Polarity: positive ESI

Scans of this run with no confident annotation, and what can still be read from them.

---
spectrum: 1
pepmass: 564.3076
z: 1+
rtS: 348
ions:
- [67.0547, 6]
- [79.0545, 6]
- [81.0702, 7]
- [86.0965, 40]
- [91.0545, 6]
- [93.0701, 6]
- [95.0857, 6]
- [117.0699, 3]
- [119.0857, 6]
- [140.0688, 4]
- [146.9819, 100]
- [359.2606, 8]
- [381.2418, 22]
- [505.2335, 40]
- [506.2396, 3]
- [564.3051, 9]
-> Probably LPC 20:5, C28H48NO7P, as [M+Na]+.
Annotated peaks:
  564.3051 = precursor
  505.2335 = C25H39NaO7P+ (loss of C3H9N)
  146.9819 = C2H5NaO4P+
  140.0688 = C5H11NNaO2+
  119.0857 = C9H11+
  95.0857 = C7H11+
  93.0701 = C7H9+
  91.0545 = C7H7+
  86.0965 = C5H12N+
  81.0702 = C6H9+
  79.0545 = C6H7+
  67.0547 = C5H7+

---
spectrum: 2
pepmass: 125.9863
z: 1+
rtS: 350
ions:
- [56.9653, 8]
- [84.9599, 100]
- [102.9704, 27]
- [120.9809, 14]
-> Likely calcium adduct ion: CaC3H4NO2+.

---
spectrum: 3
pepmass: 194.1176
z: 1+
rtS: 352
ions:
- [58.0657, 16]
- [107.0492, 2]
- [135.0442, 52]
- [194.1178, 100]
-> [M]+ of C11H16NO2; best candidate, uncertain: (4-carboxyphenyl)methyl-trimethylazanium, C[N+](C)(C)Cc1ccc(C(=O)O)cc1.
Annotated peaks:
  194.1178 = precursor
  135.0442 = C8H7O2+ (loss of C3H9N)
  107.0492 = C7H7O+ (loss of C4H9NO)
  58.0657 = C3H8N+ (loss of C8H8O2)
Ranked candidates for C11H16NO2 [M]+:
  0.58 (4-carboxyphenyl)methyl-trimethylazanium, C[N+](C)(C)Cc1ccc(C(=O)O)cc1
  0.06 (3-carboxyphenyl)methyl-trimethylazanium, C[N+](C)(C)Cc1cccc(C(=O)O)c1
  0.36 something else

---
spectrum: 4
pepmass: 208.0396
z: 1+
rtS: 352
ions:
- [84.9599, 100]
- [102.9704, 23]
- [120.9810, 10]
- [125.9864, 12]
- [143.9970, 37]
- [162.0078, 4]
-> Likely calcium adduct ion: CaC7H10N3O2+.

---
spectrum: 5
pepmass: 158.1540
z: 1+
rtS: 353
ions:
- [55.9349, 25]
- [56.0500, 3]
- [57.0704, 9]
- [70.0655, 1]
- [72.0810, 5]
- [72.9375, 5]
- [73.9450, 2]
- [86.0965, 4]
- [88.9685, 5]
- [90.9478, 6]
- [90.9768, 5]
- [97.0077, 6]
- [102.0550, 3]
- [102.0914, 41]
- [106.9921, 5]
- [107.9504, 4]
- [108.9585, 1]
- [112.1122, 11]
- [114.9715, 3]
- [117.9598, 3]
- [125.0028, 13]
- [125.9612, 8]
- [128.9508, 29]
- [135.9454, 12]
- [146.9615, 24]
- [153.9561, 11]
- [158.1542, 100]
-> C9H20NO+; most likely C9H19NO as [M+H]+. No structure assigned.

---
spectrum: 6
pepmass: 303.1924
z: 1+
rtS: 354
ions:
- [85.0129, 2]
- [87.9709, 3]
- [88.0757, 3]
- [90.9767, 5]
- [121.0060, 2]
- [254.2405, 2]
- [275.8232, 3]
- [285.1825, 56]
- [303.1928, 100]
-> Precursor loses H2O to 285.1825. By mass alone: 88.0757 C4H10NO+. Formula candidates: C14H27N2O5+ 0.38.

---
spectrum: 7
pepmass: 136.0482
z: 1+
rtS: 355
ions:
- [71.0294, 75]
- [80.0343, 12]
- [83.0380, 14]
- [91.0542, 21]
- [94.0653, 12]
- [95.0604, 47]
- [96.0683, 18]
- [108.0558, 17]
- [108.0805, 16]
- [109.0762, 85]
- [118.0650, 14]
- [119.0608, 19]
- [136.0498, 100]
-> The ion is C4H7N3NaO+. This ion alone may not settle the call.

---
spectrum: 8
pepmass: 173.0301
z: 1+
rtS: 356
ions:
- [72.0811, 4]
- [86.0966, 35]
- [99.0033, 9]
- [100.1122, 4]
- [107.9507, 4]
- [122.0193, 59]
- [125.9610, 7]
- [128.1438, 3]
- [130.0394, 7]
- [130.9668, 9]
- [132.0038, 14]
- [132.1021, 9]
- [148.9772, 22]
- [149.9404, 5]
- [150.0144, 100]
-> Unassigned.

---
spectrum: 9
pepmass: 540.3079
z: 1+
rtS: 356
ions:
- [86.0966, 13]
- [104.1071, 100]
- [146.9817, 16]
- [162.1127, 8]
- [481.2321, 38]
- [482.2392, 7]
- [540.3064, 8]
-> C26H48NNaO7P+; most likely C26H48NO7P as [M+Na]+. No structure assigned. Class: Glycerophospholipids.
Annotated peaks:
  540.3064 = precursor
  481.2321 = C23H39NaO7P+ (loss of C3H9N)
  162.1127 = C7H16NO3+
  146.9817 = C2H5NaO4P+
  104.1071 = C5H14NO+
  86.0966 = C5H12N+

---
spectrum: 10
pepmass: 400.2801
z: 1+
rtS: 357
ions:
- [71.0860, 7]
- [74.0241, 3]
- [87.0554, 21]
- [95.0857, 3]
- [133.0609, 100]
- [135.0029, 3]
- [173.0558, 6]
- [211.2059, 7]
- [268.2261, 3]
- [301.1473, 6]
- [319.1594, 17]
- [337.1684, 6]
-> Tentatively CCCCCCCCCCCCCC(=O)NCC(=O)NC(CC(N)=O)C(=O)O or a related isomer (C20H37N3O5, [M+H]+). Class: Carboxylic acids and derivatives.
Annotated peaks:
  211.2059 = C14H27O+ (loss of C6H11N3O4)
  173.0558 = C6H9N2O4+
  133.0609 = C4H9N2O3+
  87.0554 = C3H7N2O+
  71.0860 = C5H11+
Ranked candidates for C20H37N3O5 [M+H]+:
  0.54 CCCCCCCCCCCCCC(=O)NCC(=O)NC(CC(N)=O)C(=O)O
  0.04 CCCCCCCCCCCCCC(=O)NC(CC(N)=O)C(=O)NCC(=O)O (in silico)
  0.42 something else

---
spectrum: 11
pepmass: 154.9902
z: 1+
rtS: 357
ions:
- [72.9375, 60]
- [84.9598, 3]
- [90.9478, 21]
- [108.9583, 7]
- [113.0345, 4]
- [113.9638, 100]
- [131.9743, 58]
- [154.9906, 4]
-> Reads as inorganic or metal-containing ion.

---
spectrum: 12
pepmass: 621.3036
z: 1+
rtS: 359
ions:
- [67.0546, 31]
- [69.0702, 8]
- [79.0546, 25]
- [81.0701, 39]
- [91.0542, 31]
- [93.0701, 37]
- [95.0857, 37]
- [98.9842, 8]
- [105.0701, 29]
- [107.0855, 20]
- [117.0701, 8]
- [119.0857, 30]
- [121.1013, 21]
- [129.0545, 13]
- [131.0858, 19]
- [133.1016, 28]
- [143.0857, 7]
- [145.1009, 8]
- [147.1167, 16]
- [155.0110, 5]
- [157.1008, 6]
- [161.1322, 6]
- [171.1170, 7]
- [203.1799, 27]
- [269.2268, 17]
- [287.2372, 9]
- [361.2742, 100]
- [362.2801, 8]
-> Tentatively the lipid LPI 20:4 (C29H49O12P, [M+H]+).
Annotated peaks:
  361.2742 = C23H37O3+
  287.2372 = C20H31O+
  269.2268 = C20H29+
  203.1799 = C15H23+
  171.1170 = C13H15+
  161.1322 = C12H17+
  157.1008 = C12H13+
  155.0110 = C3H8O5P+
  147.1167 = C11H15+
  145.1009 = C11H13+
  143.0857 = C11H11+
  133.1016 = C10H13+
  131.0858 = C10H11+
  129.0545 = C6H9O3+
  121.1013 = C9H13+
  119.0857 = C9H11+
  117.0701 = C9H9+
  107.0855 = C8H11+
  105.0701 = C8H9+
  98.9842 = H4O4P+
  95.0857 = C7H11+
  93.0701 = C7H9+
  91.0542 = C7H7+
  81.0701 = C6H9+
  79.0546 = C6H7+
  69.0702 = C5H9+
  67.0546 = C5H7+

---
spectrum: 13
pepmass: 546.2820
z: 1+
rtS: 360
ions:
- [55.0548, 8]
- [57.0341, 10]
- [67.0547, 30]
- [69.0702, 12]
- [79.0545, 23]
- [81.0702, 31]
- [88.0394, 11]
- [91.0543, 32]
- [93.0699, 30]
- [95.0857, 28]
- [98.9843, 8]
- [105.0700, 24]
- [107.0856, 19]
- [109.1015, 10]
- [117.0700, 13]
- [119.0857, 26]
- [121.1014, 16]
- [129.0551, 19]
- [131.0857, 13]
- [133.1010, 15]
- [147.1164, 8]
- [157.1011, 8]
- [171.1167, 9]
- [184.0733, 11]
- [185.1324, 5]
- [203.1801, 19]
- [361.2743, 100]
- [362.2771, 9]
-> Tentatively the lipid LPS 20:4 (C26H44NO9P, [M+H]+).
Annotated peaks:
  361.2743 = C23H37O3+ (loss of C3H8NO6P)
  203.1801 = C15H23+
  185.1324 = C14H17+
  184.0733 = C5H15NO4P+
  171.1167 = C13H15+
  157.1011 = C12H13+
  147.1164 = C11H15+
  133.1010 = C10H13+
  131.0857 = C10H11+
  129.0551 = C6H9O3+
  121.1014 = C9H13+
  119.0857 = C9H11+
  117.0700 = C9H9+
  109.1015 = C8H13+
  107.0856 = C8H11+
  105.0700 = C8H9+
  98.9843 = H4O4P+
  95.0857 = C7H11+
  93.0699 = C7H9+
  91.0543 = C7H7+
  88.0394 = C3H6NO2+
  81.0702 = C6H9+
  79.0545 = C6H7+
  69.0702 = C5H9+
  67.0547 = C5H7+
  57.0341 = C3H5O+
  55.0548 = C4H7+

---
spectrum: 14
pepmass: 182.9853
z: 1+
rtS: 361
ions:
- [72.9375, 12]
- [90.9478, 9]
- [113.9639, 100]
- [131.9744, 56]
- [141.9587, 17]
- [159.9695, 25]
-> Reads as inorganic or metal-containing ion.

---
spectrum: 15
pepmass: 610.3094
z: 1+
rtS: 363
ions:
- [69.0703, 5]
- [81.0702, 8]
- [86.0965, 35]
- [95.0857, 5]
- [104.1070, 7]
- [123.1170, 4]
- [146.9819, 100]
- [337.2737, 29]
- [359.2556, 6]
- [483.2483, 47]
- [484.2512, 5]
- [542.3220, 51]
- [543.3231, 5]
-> By mass alone: 104.1070 C5H14NO+, 95.0857 C7H11+, 86.0965 C5H12N+, 81.0702 C6H9+. Possible markers: 86.0965 (leucine or isoleucine immonium).

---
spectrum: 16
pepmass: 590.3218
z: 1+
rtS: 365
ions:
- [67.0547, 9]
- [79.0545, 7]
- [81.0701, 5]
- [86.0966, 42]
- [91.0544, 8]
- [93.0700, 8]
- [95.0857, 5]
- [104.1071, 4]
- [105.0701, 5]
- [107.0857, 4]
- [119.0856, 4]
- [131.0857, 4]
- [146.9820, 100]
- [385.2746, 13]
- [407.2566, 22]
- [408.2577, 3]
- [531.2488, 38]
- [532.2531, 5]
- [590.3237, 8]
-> Tentatively the lipid LPC 22:6 (C30H50NO7P, [M+Na]+).
Annotated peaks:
  590.3237 = precursor
  531.2488 = C27H41NaO7P+ (loss of C3H9N)
  385.2746 = C25H37O3+
  146.9820 = C2H5NaO4P+
  131.0857 = C10H11+
  105.0701 = C8H9+
  95.0857 = C7H11+
  93.0700 = C7H9+
  91.0544 = C7H7+
  86.0966 = C5H12N+
  81.0701 = C6H9+
  79.0545 = C6H7+
  67.0547 = C5H7+

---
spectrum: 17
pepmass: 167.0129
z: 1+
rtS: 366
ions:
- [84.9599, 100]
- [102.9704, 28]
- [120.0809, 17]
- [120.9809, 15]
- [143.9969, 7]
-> Likely calcium adduct ion: CaC5H7N2O2+.

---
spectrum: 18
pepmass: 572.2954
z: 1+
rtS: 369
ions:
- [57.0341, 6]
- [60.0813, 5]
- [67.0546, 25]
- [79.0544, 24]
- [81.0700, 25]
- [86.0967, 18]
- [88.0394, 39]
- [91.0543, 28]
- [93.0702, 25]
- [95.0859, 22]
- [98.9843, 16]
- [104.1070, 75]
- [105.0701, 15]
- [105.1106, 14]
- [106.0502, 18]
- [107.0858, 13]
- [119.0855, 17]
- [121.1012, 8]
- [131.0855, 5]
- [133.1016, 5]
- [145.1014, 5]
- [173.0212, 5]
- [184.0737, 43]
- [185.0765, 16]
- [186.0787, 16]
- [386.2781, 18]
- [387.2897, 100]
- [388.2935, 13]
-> Tentatively the lipid LPS 22:5 (C28H46NO9P, [M+H]+).
Annotated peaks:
  387.2897 = C25H39O3+ (loss of C3H8NO6P)
  184.0737 = C5H15NO4P+
  173.0212 = C3H10O6P+
  145.1014 = C11H13+
  133.1016 = C10H13+
  131.0855 = C10H11+
  121.1012 = C9H13+
  119.0855 = C9H11+
  107.0858 = C8H11+
  106.0502 = C3H8NO3+
  105.0701 = C8H9+
  104.1070 = C5H14NO+
  98.9843 = H4O4P+
  95.0859 = C7H11+
  93.0702 = C7H9+
  91.0543 = C7H7+
  88.0394 = C3H6NO2+
  86.0967 = C5H12N+
  81.0700 = C6H9+
  79.0544 = C6H7+
  67.0546 = C5H7+
  60.0813 = C3H10N+
  57.0341 = C3H5O+

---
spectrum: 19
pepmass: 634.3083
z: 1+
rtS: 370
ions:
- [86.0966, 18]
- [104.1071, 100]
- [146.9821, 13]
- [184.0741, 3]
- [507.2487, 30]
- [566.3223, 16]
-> By mass alone: 104.1071 C5H14NO+, 86.0966 C5H12N+. Possible markers: 104.1071 (choline).
